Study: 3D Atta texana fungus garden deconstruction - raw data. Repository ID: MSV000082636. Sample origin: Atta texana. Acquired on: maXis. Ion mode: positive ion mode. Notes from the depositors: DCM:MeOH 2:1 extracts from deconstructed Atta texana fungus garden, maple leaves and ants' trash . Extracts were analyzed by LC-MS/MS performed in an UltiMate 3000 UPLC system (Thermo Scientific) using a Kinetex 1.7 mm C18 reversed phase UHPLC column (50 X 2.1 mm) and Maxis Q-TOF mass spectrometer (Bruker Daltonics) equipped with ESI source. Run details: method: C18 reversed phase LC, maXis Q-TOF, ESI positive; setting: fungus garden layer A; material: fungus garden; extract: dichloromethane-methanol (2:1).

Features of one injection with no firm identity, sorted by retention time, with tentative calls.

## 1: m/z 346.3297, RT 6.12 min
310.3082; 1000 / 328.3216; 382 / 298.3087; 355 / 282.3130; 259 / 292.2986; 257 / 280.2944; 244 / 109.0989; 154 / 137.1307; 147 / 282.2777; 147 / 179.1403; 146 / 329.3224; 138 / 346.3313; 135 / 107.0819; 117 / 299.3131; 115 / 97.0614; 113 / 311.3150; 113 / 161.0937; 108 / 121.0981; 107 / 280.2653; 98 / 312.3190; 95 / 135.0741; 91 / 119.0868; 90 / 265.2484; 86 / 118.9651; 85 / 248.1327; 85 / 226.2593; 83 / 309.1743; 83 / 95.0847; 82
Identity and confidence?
Composition C20H44NO3+; not identified further. A better scan would help confirm this.

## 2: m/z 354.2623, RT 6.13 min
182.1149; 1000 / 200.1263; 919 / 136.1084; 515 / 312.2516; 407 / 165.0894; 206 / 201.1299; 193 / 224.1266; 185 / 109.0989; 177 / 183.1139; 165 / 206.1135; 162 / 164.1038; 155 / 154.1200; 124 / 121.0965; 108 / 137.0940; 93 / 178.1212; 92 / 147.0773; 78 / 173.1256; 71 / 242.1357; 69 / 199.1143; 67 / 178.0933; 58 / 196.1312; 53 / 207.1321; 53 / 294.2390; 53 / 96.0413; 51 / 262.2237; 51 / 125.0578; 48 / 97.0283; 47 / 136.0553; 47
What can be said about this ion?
Composition C20H36NO4+; not identified further. A better scan would help confirm this. Much of the strong signal is not assigned to this ion.

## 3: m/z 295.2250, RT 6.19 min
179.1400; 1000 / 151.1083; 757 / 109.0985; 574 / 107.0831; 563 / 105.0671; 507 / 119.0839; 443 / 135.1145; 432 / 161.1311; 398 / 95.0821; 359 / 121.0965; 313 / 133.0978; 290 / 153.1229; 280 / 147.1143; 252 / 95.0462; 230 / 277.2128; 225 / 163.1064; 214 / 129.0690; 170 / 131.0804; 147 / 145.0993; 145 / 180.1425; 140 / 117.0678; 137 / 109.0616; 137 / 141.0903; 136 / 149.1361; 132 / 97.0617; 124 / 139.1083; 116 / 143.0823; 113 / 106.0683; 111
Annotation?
Composition C18H31O3+; not identified further. A better scan would help confirm this. Much of the strong signal is not assigned to this ion.

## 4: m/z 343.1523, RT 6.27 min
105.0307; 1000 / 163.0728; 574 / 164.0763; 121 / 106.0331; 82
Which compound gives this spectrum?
Composition C20H23O5+; not identified further. A better scan would help confirm this. Much of the strong signal is not assigned to this ion.

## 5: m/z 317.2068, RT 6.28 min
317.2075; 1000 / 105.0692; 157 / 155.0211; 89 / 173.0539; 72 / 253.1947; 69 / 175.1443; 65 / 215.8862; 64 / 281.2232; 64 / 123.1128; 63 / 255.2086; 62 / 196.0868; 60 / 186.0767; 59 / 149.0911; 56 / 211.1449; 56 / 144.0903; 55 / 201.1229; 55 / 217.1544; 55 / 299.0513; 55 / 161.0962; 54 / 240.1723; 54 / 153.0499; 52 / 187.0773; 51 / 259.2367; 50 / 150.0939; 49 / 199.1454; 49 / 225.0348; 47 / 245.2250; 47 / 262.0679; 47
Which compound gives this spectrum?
Best ion formula, uncertain: C18H30NaO3+. Another ion of the same compound would help confirm this.

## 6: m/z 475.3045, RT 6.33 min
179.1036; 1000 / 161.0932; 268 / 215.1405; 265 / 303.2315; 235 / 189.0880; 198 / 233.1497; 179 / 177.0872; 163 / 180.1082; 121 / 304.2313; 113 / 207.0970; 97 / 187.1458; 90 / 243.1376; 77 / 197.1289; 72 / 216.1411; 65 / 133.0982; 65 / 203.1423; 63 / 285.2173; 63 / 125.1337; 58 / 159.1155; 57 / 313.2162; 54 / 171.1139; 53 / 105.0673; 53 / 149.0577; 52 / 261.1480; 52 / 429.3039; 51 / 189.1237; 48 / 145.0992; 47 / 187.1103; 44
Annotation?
Composition C28H43O6+; not identified further. A better scan would help confirm this. Much of the strong signal is not assigned to this ion.

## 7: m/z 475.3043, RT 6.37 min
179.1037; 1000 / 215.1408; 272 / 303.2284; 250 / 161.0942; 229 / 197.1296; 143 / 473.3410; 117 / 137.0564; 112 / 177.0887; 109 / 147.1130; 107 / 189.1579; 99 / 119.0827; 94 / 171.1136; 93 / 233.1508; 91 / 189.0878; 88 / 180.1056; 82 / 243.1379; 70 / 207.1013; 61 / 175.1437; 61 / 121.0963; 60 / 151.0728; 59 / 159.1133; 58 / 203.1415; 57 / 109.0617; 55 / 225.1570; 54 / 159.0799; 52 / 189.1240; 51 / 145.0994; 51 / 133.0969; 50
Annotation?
Composition C28H43O6+; not identified further. A better scan would help confirm this. Much of the strong signal is not assigned to this ion.

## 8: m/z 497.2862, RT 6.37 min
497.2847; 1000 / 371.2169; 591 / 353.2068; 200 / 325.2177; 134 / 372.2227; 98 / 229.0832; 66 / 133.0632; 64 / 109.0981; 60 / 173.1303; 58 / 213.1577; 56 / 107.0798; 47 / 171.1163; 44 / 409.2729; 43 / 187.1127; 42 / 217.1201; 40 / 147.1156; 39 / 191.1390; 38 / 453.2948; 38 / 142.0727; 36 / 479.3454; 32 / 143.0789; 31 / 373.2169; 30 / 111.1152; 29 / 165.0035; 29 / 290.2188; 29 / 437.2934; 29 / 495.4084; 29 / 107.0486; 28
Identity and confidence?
Best ion formula, uncertain: C28H42NaO6+.

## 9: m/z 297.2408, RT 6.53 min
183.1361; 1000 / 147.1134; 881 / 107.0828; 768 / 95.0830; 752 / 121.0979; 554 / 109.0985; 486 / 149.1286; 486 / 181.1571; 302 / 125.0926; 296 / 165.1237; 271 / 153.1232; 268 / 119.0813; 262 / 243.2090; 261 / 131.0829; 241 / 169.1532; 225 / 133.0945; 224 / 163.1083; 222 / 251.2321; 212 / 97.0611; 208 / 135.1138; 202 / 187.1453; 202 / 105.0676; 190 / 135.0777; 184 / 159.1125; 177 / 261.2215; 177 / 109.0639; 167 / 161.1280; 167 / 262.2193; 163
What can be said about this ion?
Best ion formula, uncertain: C18H33O3+. Much of the strong signal is not assigned to this ion.

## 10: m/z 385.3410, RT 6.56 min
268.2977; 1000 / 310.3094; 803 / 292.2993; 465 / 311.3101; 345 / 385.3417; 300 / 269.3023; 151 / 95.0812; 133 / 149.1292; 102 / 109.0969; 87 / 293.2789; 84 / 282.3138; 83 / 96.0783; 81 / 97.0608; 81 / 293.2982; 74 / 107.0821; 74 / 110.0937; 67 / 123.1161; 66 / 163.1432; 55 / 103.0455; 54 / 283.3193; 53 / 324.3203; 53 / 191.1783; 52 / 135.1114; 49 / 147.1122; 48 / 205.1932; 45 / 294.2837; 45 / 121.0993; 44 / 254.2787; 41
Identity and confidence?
Best ion formula, uncertain: C22H45N2O3+. A better scan would help confirm this.

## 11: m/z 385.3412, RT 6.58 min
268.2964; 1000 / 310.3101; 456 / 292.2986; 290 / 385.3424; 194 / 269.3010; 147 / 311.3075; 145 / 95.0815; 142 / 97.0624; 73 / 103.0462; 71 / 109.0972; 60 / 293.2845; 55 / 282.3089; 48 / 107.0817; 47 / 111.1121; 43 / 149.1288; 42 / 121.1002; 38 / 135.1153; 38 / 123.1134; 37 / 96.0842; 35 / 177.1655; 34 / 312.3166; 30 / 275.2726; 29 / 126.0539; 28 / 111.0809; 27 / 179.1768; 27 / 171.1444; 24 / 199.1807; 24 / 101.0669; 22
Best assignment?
Best ion formula, uncertain: C22H45N2O3+. A better scan would help confirm this.

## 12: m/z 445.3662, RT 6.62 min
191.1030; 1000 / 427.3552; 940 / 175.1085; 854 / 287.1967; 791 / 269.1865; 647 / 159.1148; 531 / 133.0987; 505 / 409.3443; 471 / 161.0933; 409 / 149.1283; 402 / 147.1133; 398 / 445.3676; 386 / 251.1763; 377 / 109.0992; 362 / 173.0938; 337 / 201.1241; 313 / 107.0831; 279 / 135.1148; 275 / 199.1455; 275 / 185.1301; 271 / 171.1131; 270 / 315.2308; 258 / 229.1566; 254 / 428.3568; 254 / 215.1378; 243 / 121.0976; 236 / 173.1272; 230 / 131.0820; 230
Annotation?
Composition C29H49O3+; not identified further. A better scan would help confirm this. Much of the strong signal is not assigned to this ion.

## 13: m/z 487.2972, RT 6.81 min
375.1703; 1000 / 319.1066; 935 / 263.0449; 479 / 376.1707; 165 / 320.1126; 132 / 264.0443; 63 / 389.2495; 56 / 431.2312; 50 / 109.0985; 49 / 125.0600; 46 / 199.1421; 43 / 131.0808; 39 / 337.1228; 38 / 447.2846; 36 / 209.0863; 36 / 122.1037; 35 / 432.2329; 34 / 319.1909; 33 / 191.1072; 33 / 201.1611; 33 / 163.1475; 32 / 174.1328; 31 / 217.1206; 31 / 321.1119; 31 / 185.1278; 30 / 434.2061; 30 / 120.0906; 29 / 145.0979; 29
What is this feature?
Composition C29H44O4P+; not identified further. A better scan would help confirm this.

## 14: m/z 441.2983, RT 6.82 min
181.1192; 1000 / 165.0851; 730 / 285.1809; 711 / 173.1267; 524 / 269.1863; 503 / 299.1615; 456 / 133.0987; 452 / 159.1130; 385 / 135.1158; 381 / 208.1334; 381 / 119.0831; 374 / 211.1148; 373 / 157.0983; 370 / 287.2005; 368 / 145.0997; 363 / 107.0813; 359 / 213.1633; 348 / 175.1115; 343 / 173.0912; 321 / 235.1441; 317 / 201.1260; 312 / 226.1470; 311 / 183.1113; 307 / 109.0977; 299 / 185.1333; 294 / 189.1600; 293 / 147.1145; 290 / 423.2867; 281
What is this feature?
Best ion formula, uncertain: C28H41O4+. Much of the strong signal is not assigned to this ion.

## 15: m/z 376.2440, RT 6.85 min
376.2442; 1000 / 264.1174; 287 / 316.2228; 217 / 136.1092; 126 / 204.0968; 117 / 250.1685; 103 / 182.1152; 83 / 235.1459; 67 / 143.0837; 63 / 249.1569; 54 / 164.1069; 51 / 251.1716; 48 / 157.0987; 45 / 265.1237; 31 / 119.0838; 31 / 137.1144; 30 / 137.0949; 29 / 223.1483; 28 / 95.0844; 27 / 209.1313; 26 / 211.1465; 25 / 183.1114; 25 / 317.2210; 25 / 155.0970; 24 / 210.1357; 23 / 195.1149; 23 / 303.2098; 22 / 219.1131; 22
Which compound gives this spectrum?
Best ion formula, uncertain: C20H35NNaO4+. A better scan would help confirm this. Estimated probability 0.79.
Annotated peaks: 136.1092: C7H15NNa+; 164.1069: C10H14NO+; 182.1152: C8H17NNaO2+; 223.1483: C17H19+; 316.2228: C18H31NNaO2+; 376.2442: C20H35NNaO4+ (precursor)

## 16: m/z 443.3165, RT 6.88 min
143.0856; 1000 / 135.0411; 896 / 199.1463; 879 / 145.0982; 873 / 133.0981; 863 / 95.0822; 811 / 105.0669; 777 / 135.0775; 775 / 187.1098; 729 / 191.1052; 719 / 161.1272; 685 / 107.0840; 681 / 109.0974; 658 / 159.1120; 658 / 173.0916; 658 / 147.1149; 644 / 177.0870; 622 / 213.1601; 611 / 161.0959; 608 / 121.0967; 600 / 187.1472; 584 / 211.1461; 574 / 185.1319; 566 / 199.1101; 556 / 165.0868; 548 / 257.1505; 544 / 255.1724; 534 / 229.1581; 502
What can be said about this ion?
Best ion formula, uncertain: C28H43O4+. A better scan would help confirm this. Much of the strong signal is not assigned to this ion.

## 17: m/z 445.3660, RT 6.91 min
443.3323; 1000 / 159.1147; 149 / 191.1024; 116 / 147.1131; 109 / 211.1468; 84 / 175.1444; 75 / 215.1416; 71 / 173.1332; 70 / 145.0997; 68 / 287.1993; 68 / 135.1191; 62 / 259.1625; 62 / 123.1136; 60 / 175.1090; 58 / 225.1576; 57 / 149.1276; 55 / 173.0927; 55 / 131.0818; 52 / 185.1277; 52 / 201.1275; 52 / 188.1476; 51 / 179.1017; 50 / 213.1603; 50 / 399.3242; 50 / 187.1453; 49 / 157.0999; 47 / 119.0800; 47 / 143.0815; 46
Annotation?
Best ion formula, uncertain: C29H49O3+. A better scan would help confirm this. Much of the strong signal is not assigned to this ion.

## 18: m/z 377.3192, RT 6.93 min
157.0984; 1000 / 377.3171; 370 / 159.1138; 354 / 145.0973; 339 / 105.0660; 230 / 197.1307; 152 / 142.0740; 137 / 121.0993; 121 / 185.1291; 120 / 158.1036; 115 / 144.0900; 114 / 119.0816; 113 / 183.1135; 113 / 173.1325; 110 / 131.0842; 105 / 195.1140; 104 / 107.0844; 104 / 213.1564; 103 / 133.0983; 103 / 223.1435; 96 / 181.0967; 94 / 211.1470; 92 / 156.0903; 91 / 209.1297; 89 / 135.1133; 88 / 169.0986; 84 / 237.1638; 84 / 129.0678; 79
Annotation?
Best ion formula, uncertain: C28H41+. Another ion of the same compound would help confirm this. Much of the strong signal is not assigned to this ion.

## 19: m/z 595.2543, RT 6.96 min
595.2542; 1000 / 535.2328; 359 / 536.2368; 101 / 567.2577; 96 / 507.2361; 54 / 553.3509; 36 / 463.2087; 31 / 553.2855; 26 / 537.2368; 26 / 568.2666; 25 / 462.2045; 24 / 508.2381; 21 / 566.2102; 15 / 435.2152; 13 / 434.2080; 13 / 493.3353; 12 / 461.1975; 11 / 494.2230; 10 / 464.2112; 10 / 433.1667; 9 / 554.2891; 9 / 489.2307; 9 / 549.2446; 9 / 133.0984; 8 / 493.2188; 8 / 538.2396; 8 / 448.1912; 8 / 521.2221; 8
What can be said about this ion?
Ion C34H35N4O6+, likely [M+H]+ of C34H34N4O6; structure open. A better scan would help confirm this. Estimated probability 0.76.
Annotated peaks: 535.2328: C32H31N4O4+; 567.2577: C33H35N4O5+; 595.2542: C34H35N4O6+ (precursor)
